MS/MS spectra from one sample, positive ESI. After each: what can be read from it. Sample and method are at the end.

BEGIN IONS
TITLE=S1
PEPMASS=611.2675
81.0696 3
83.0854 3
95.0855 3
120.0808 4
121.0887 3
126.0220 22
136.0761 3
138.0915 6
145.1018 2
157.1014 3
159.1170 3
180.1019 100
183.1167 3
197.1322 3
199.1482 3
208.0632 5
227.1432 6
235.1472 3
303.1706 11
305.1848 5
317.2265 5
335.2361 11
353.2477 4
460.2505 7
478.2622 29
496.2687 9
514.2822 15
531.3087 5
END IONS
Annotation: Ion C26H47N2O10S2+, likely [M+NH4]+ of C26H43NO10S2; structure open. It comes off at 5.3 min.
Ranked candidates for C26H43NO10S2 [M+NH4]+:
  CC(CCC(=O)NCCS(=O)(=O)O)C1CCC2C3C(=O)CC4CC(OS(=O)(=O)O)CCC4(C)C3CC(O)C12C (in silico), p=6%
  CC(CCC(=O)NCCS(=O)(=O)O)C1CCC2C3C(OS(=O)(=O)O)CC4CC(=O)CCC4(C)C3CC(O)C12C (in silico), p=4%
  not listed, p=90%
Fragment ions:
  120.0808 C8H10N+
  126.0220 C2H8NO3S+
  138.0915 C8H12NO+
  180.1019 C10H14NO2+
  208.0632 C7H14NO4S+
  227.1432 C16H19O+
  303.1706 C17H23N2O3+
  305.1848 C17H25N2O3+
  478.2622 C22H40NO10+
  514.2822 C26H44NO7S+ (loss of H3NO3S)
  531.3087 C26H47N2O7S+ (loss of SO3)

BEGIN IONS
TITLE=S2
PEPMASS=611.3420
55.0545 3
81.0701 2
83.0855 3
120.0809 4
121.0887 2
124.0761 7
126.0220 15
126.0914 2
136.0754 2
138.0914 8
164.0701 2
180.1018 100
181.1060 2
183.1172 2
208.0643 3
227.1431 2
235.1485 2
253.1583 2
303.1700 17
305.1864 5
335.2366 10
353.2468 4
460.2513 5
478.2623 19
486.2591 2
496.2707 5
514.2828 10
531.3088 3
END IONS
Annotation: Fragments with one fitting formula: 138.0914 C8H12NO+, 124.0761 C7H10NO+. It comes off at 5.3 min.

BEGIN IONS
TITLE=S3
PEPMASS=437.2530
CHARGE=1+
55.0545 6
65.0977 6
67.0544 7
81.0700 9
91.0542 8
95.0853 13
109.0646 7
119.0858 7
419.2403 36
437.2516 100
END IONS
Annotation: Tentative composition C24H37O7+. This scan alone may not settle the call. It comes off at 5.4 min.
Fragment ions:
  55.0545 C4H7+
  67.0544 C5H7+
  81.0700 C6H9+
  91.0542 C7H7+
  95.0853 C7H11+
  109.0646 C7H9O+
  119.0858 C9H11+
  419.2403 C24H35O6+ (loss of H2O)
  437.2516 precursor

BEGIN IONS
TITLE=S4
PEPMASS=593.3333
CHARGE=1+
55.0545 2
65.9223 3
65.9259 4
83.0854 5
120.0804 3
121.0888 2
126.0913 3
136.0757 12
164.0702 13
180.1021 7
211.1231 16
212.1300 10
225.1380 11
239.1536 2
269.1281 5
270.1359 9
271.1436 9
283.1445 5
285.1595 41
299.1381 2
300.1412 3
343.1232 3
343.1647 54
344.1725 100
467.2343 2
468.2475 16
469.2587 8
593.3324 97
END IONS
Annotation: Ion C33H45N4O6+, likely [M+H]+ of C33H44N4O6; structure open. Class: Tetrapyrroles and derivatives. It comes off at 5.4 min.
Ranked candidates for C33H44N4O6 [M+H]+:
  CCC1=C(C)C(CC2=NC(=Cc3[nH]c(CC4NC(=O)C(C)C4CC)c(C)c3CCC(=O)O)C(CCC(=O)O)=C2C)NC1=O (in silico), p=17%
  not listed, p=83%
Fragment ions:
  83.0854 C6H11+
  136.0757 C8H10NO+
  164.0702 C9H10NO2+
  180.1021 C10H14NO2+
  211.1231 C14H15N2+
  225.1380 C15H17N2+
  269.1281 C16H17N2O2+
  271.1436 C16H19N2O2+
  283.1445 C17H19N2O2+
  285.1595 C17H21N2O2+
  343.1647 C19H23N2O4+
  344.1725 C19H24N2O4+•
  468.2475 C26H34N3O5+
  469.2587 C28H37O6+
  593.3324 precursor

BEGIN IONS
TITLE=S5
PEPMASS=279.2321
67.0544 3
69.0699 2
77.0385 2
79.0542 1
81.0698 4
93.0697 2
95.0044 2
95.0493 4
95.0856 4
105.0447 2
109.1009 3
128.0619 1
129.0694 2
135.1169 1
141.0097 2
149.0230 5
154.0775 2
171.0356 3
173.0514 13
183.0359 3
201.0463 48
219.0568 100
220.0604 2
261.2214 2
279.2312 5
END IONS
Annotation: Ion formula C18H31O2+; adduct and structure open. This scan alone may not settle the call. It comes off at 5.4 min.

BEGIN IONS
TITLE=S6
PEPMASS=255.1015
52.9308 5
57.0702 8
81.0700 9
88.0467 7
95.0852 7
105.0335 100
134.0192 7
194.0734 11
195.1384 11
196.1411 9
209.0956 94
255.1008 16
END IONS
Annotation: [M+H]+ of C16H14O3, probably Ketoprofen, CC(C(=O)O)c1cccc(C(=O)c2ccccc2)c1. Class: Benzene and substituted derivatives. It comes off at 5.4 min.
Ranked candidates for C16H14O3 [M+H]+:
  Ketoprofen, CC(C(=O)O)c1cccc(C(=O)c2ccccc2)c1, p=82%
  not listed, p=18%
Fragment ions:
  57.0702 C4H9+
  81.0700 C6H9+
  105.0335 C7H5O+ benzoyl
  194.0734 C14H10O+•
  209.0956 C15H13O+ (loss of CH2O2)
  255.1008 precursor

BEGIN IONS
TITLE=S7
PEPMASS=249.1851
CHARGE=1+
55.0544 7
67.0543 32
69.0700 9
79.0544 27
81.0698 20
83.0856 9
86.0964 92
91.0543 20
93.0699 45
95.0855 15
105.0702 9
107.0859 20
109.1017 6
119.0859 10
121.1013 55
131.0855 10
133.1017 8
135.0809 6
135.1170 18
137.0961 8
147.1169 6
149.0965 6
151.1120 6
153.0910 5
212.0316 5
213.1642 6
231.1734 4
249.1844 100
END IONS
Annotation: Fragments with one fitting formula: 151.1120 C10H15O+, 149.0965 C10H13O+, 147.1169 C11H15+, 135.1170 C10H15+, 135.0809 C9H11O+, 133.1017 C10H13+, 131.0855 C10H11+, 121.1013 C9H13+, 119.0859 C9H11+, 109.1017 C8H13+, 107.0859 C8H11+, 105.0702 C8H9+, 95.0855 C7H11+, 93.0699 C7H9+, 91.0543 C7H7+, 86.0964 C5H12N+, 83.0856 C6H11+, 81.0698 C6H9+, 79.0544 C6H7+, 69.0700 C5H9+, 67.0543 C5H7+, 55.0544 C4H7+. Possible markers: 91.0543 (benzyl or tropylium), 86.0964 (leucine or isoleucine immonium). It comes off at 5.4 min.

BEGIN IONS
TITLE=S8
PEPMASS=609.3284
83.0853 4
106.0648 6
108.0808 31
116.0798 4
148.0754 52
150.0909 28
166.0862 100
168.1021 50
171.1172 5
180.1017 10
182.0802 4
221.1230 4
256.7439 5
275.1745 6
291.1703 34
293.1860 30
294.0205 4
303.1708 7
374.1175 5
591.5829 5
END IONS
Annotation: Ion C33H45N4O7+, likely [M+H]+ of C33H44N4O7; structure open. It comes off at 5.5 min.
Ranked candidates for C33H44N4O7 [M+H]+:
  CCC1=C(C)C(Cc2[nH]c(Cc3[nH]c(CC4NC(=O)C(C)=C4CCO)c(C)c3CCC(=O)O)c(CCC(=O)O)c2C)NC1=O, p=10%
  not listed, p=90%
Fragment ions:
  83.0853 C6H11+
  106.0648 C7H8N+
  108.0808 C7H10N+
  148.0754 C9H10NO+
  150.0909 C9H12NO+
  166.0862 C9H12NO2+
  168.1021 C9H14NO2+
  171.1172 C13H15+
  180.1017 C10H14NO2+
  182.0802 C9H12NO3+
  221.1230 C7H17N4O4+
  275.1745 C16H23N2O2+
  291.1703 C16H23N2O3+
  293.1860 C16H25N2O3+
  303.1708 C17H23N2O3+

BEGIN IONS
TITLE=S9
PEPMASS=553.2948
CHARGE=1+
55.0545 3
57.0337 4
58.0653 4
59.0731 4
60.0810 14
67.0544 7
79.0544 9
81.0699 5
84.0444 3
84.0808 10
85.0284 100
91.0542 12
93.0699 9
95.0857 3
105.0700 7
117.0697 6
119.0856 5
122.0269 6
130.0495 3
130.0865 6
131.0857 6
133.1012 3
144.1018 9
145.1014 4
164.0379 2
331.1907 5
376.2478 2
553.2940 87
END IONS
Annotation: Tentative composition C26H46N2NaO7S+. Another ion of the same compound would help confirm this. It comes off at 5.5 min.
Fragment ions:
  60.0810 C3H10N+
  67.0544 C5H7+
  79.0544 C6H7+
  81.0699 C6H9+
  84.0808 C5H10N+
  85.0284 C4H5O2+
  91.0542 C7H7+
  93.0699 C7H9+
  105.0700 C8H9+
  117.0697 C9H9+
  119.0856 C9H11+
  122.0269 C3H8NO2S+
  130.0865 C6H12NO2+
  131.0857 C10H11+
  144.1018 C7H14NO2+
  331.1907 C15H32NaO4S+
  553.2940 precursor

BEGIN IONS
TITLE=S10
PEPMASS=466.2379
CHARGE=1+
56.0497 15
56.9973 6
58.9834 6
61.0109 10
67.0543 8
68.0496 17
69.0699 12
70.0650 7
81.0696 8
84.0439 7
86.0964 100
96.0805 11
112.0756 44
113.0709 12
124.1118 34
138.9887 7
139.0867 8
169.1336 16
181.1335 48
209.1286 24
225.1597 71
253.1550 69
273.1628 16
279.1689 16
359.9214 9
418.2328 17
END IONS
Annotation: Neutral losses: CH4S to 418.2328. Fragments with one fitting formula: 169.1336 C9H17N2O+, 139.0867 C7H11N2O+, 124.1118 C8H14N+, 113.0709 C5H9N2O+, 96.0805 C6H10N+, 86.0964 C5H12N+, 84.0439 C4H6NO+, 81.0696 C6H9+, 70.0650 C4H8N+, 69.0699 C5H9+, 68.0496 C4H6N+, 67.0543 C5H7+, 56.9973 C2HO2+, 56.0497 C3H6N+. Possible markers: 86.0964 (leucine or isoleucine immonium). Ranked ion formulas (unconfirmed): C23H36N3O5S+ (97% of fragment height). It comes off at 5.6 min.

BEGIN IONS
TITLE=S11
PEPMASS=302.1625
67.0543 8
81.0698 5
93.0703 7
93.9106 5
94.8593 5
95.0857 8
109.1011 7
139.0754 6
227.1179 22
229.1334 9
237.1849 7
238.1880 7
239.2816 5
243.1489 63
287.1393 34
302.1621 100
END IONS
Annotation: Fragments with one fitting formula: 109.1011 C8H13+, 95.0857 C7H11+, 93.0703 C7H9+, 81.0698 C6H9+, 67.0543 C5H7+. It comes off at 5.6 min.

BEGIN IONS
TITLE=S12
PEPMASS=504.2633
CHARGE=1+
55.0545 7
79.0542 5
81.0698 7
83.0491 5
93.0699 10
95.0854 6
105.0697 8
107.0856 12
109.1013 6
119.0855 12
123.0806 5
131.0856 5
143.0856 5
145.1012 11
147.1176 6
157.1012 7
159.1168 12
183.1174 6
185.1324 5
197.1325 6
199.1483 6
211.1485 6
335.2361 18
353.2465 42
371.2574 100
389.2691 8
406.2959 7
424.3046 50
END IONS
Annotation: Ion formula C24H42NO8S+; adduct and structure open. It comes off at 5.6 min.

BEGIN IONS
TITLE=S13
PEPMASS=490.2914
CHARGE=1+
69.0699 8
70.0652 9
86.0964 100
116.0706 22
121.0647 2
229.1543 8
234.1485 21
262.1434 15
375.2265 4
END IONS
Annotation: Ion C26H40N3O6+, likely [M+H]+ of C26H39N3O6; structure open. Class: Carboxylic acids and derivatives. It comes off at 5.6 min.
Fragment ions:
  69.0699 C5H9+
  70.0652 C4H8N+
  86.0964 C5H12N+
  116.0706 C5H10NO2+
  229.1543 C11H21N2O3+
  234.1485 C14H20NO2+
  262.1434 C15H20NO3+
  375.2265 C21H31N2O4+

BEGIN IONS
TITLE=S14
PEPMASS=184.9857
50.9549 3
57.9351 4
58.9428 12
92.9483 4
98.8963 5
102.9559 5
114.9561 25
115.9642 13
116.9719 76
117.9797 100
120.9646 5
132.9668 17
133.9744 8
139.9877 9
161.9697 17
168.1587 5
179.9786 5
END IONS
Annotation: Likely inorganic or metal-containing ion. It comes off at 5.7 min.

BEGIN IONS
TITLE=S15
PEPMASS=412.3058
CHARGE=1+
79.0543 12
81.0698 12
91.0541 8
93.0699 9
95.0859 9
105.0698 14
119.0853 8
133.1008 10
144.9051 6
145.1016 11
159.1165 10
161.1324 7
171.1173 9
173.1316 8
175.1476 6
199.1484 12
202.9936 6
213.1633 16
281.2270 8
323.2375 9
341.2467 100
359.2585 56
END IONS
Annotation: Tentatively Norcholic acid, CC(CC(=O)O)C1CCC2C3C(O)CC4CC(O)CCC4(C)C3CC(O)C12C (C23H38O5, [M+NH4]+). Class: Steroids and steroid derivatives. It comes off at 5.7 min.
Ranked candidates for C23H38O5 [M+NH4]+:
  Norcholic acid, CC(CC(=O)O)C1CCC2C3C(O)CC4CC(O)CCC4(C)C3CC(O)C12C, p=51%
  CC(CCC(=O)O)C1CCC2C1C(O)CC1C2C(O)CC2CC(O)CCC21C, p=8%
  CC(CCC(=O)O)C1CCC2C3C(O)CC4CC(O)CCC4C3CC(O)C12C, p=5%
  Noravicholic acid, CC(CC(=O)O)C1C(O)CC2C3C(O)CC4CC(O)CCC4(C)C3CCC21C, p=4%
  CC(CCC(=O)O)C1C(O)CC2C1CCC1C2C(O)CC2CC(O)CCC21C, p=4%
  not listed, p=28%
Fragment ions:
  79.0543 C6H7+
  81.0698 C6H9+
  91.0541 C7H7+
  93.0699 C7H9+
  95.0859 C7H11+
  105.0698 C8H9+
  119.0853 C9H11+
  133.1008 C10H13+
  145.1016 C11H13+
  159.1165 C12H15+
  161.1324 C12H17+
  171.1173 C13H15+
  173.1316 C13H17+
  175.1476 C13H19+
  199.1484 C15H19+
  213.1633 C16H21+
  281.2270 C21H29+
  323.2375 C23H31O+ (loss of H11NO4)
  341.2467 C23H33O2+ (loss of H9NO3)
  359.2585 C23H35O3+ (loss of 2 H2O + NH3)

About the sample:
Species: Mus musculus
MS platform: Q Exactive
Material: feces
Strain: C57BL/6J
Method: Q Exactive
Title: Hyperglycemic Gut Antibiotic Resilience
